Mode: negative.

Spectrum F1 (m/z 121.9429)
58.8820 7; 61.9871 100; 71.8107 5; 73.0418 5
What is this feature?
Likely inorganic or metal-containing ion. A better scan would help confirm this. RT = 890 s Energy setting: 30.

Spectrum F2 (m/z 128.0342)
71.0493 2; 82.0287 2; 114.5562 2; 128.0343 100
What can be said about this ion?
Ion formula C5H6NO3-; adduct and structure open. A better scan would help confirm this. RT = 900 s Energy setting: 30.

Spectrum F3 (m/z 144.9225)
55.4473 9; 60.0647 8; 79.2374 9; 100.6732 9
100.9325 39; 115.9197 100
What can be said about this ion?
Likely inorganic or metal-containing ion. A better scan would help confirm this. RT = 898 s Energy setting: 30.

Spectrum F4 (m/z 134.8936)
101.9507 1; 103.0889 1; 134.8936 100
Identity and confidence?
Likely inorganic or metal-containing ion. A better scan would help confirm this. RT = 889 s Energy setting: 30.

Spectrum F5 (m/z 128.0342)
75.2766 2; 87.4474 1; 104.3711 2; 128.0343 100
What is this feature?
Ion formula C5H6NO3-; adduct and structure open. A better scan would help confirm this. RT = 890 s Energy setting: 30.

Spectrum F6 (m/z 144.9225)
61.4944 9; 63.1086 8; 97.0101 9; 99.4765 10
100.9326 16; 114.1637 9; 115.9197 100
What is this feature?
Likely inorganic or metal-containing ion. A better scan would help confirm this. RT = 894 s Energy setting: 30.

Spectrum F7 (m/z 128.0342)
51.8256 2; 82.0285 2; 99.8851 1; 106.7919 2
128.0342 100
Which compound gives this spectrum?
Ion formula C5H6NO3-; adduct and structure open. A better scan would help confirm this. RT = 887 s Energy setting: 30.

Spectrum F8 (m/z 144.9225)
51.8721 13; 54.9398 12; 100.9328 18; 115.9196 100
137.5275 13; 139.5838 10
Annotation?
Likely inorganic or metal-containing ion. A better scan would help confirm this. RT = 887 s Energy setting: 30.

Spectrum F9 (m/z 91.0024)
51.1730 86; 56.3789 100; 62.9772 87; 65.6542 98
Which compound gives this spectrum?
Likely inorganic or metal-containing ion. A better scan would help confirm this. RT = 888 s Energy setting: 30.

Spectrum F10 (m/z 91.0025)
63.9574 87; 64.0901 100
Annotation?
Likely inorganic or metal-containing ion. A better scan would help confirm this. RT = 898 s Energy setting: 30.

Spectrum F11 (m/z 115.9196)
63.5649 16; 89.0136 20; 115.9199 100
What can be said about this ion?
Likely inorganic or metal-containing ion. A better scan would help confirm this. RT = 889 s Energy setting: 30.

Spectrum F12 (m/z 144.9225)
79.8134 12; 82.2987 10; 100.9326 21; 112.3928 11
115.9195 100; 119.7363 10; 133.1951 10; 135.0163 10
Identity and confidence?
Likely inorganic or metal-containing ion. A better scan would help confirm this. RT = 891 s Energy setting: 30.

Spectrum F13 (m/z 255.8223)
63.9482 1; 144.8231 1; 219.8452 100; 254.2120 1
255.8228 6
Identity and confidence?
Likely inorganic or metal-containing ion. RT = 892 s Energy setting: 30.

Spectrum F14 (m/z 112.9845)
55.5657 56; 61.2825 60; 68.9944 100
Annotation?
Ion formula C2F3O2-; adduct and structure open. A better scan would help confirm this. Some main peaks are unassigned, so the spectrum may be mixed. RT = 894 s Energy setting: 30.

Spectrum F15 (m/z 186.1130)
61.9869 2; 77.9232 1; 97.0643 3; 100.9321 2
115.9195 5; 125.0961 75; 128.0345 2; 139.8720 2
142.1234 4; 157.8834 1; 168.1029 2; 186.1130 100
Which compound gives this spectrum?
[M-H]- of C9H17NO3; best candidate, uncertain: 9-amino-9-oxononanoic acid, NC(=O)CCCCCCCC(=O)O. RT = 899 s Energy setting: 30.
Peaks:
- m/z 186.1130 precursor
- m/z 142.1234 C8H16NO-
- m/z 125.0961 C8H13O-
Ranked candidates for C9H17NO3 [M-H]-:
- 9-amino-9-oxononanoic acid, NC(=O)CCCCCCCC(=O)O 0.50
- 8-amino-2-methyl-8-oxooctanoic acid, CC(CCCCCC(N)=O)C(=O)O 0.04
- something else 0.46

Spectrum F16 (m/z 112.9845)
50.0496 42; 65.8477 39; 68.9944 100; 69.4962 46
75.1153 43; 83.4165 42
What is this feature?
Ion formula C2F3O2-; adduct and structure open. A better scan would help confirm this. Some main peaks are unassigned, so the spectrum may be mixed. RT = 897 s Energy setting: 30.

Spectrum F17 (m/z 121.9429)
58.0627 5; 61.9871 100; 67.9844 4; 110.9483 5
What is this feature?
Likely inorganic or metal-containing ion. RT = 897 s Energy setting: 30.

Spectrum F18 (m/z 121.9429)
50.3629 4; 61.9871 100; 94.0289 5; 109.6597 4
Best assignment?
Likely inorganic or metal-containing ion. A better scan would help confirm this. RT = 894 s Energy setting: 30.

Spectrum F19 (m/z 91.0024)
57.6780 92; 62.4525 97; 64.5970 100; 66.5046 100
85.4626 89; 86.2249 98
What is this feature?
Likely inorganic or metal-containing ion. A better scan would help confirm this. RT = 895 s Energy setting: 30.

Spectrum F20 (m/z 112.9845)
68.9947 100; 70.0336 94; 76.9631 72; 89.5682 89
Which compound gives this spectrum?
Ion formula C2F3O2-; adduct and structure open. A better scan would help confirm this. Some main peaks are unassigned, so the spectrum may be mixed. RT = 887 s Energy setting: 30.

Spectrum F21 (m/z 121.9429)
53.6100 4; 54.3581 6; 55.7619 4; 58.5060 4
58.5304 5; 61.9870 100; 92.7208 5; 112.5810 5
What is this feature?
Likely inorganic or metal-containing ion. A better scan would help confirm this. RT = 887 s Energy setting: 30.

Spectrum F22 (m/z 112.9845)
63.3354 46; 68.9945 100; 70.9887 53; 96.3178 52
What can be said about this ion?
Ion formula C2F3O2-; adduct and structure open. A better scan would help confirm this. Some main peaks are unassigned, so the spectrum may be mixed. RT = 891 s Energy setting: 30.

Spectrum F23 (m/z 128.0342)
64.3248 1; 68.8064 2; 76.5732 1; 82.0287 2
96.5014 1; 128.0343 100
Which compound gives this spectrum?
Ion formula C5H6NO3-; adduct and structure open. A better scan would help confirm this. RT = 897 s Energy setting: 30.

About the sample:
Source: Arabidopsis thaliana
Acquired on: Thermo Q Exactive HF hybrid Orbitrap
Method: HILIC amide, negative mode
Material: plant tissue
Title: Arabidopsis Nit1 knockout metabolomics
